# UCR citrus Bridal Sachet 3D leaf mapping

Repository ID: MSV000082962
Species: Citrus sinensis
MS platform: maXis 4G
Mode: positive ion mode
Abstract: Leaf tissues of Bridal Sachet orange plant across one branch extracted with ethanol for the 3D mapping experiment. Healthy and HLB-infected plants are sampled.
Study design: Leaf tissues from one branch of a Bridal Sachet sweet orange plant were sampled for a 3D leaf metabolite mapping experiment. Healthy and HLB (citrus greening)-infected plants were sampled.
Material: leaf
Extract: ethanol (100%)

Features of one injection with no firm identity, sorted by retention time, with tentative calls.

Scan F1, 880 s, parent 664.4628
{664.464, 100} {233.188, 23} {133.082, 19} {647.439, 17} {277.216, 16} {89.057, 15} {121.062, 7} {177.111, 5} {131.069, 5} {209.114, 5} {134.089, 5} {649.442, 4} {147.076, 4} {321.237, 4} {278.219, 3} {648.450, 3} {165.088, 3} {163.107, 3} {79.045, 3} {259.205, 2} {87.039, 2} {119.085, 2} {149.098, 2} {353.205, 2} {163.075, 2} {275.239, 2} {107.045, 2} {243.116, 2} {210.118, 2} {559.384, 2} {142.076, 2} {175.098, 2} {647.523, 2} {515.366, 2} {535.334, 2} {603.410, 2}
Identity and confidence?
Ion formula probably C34H66NO11+. A better scan would help confirm this.

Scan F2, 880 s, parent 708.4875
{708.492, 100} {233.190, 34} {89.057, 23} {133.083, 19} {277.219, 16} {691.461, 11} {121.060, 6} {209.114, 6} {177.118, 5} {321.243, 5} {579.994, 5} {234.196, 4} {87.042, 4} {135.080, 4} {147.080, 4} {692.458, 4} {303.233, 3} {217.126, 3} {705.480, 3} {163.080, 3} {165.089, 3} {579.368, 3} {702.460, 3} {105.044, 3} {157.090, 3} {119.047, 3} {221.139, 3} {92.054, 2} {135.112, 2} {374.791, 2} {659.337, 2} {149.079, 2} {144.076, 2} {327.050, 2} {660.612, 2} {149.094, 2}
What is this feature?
Ion formula C36H70NO12+; adduct and structure open. A better scan would help confirm this.

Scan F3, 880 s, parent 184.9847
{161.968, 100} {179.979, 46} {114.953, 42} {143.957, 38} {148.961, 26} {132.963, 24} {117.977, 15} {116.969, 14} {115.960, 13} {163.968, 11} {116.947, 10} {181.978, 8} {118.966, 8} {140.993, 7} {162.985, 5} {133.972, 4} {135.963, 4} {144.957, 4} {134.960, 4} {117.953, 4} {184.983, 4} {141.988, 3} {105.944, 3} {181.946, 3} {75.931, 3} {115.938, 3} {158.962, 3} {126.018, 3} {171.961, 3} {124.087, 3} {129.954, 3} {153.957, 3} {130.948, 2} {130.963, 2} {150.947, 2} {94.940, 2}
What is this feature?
Reads as inorganic or metal-containing ion. Estimated probability 0.80.

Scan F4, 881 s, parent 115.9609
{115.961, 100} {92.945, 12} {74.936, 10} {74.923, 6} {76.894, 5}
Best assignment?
Reads as inorganic or metal-containing ion. Estimated probability 0.80.

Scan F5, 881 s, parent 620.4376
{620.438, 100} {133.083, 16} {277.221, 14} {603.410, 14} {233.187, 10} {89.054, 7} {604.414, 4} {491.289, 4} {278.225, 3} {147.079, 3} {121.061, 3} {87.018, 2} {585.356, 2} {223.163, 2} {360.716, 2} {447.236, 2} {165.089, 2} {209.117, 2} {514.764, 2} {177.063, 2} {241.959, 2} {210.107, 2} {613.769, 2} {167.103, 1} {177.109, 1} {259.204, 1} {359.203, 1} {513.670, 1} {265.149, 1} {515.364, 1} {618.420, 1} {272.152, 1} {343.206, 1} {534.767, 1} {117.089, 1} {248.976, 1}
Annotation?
Ion formula probably C32H62NO10+. A better scan would help confirm this.

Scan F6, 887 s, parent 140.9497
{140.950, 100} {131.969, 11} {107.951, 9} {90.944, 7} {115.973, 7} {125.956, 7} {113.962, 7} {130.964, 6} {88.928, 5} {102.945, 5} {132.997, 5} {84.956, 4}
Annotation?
Reads as inorganic or metal-containing ion. A better scan would help confirm this. Estimated probability 0.65.

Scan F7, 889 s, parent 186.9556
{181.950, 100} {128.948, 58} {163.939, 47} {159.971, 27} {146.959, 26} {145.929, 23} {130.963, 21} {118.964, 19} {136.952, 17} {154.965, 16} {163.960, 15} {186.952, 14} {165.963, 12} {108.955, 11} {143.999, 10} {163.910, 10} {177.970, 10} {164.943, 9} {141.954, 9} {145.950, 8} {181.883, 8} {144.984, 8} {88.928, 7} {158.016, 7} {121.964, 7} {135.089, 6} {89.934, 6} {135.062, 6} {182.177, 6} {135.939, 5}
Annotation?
Reads as inorganic or metal-containing ion. A better scan would help confirm this. Estimated probability 0.78.

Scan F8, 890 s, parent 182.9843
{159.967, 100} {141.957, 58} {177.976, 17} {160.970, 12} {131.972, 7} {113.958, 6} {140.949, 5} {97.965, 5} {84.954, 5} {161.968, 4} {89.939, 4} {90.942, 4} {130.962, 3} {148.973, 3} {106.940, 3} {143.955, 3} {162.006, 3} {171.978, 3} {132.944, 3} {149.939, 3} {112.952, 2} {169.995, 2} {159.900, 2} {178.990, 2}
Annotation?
Reads as inorganic or metal-containing ion. Estimated probability 0.80.

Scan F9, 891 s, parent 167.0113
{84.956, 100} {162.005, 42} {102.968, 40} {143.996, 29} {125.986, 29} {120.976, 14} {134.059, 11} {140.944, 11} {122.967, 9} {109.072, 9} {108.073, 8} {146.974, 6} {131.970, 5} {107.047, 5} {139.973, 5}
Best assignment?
Reads as inorganic or metal-containing ion. Estimated probability 0.80.

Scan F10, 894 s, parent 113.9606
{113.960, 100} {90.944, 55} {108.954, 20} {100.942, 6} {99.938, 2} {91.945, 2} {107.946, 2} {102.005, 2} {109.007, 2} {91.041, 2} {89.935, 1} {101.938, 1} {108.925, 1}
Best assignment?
Reads as inorganic or metal-containing ion. Estimated probability 0.80.

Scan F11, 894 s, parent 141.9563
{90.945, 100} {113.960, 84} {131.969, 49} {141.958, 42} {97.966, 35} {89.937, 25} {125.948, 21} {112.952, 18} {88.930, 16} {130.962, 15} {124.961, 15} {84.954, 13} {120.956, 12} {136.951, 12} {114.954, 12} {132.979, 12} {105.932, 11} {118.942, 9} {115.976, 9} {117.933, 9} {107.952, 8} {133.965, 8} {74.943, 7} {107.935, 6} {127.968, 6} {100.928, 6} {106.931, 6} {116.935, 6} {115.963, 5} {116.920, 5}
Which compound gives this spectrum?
Reads as inorganic or metal-containing ion. Estimated probability 0.80.

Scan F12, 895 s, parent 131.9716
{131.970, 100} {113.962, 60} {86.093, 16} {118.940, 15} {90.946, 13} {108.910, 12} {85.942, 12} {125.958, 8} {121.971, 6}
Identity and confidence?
Reads as inorganic or metal-containing ion. Estimated probability 0.80.
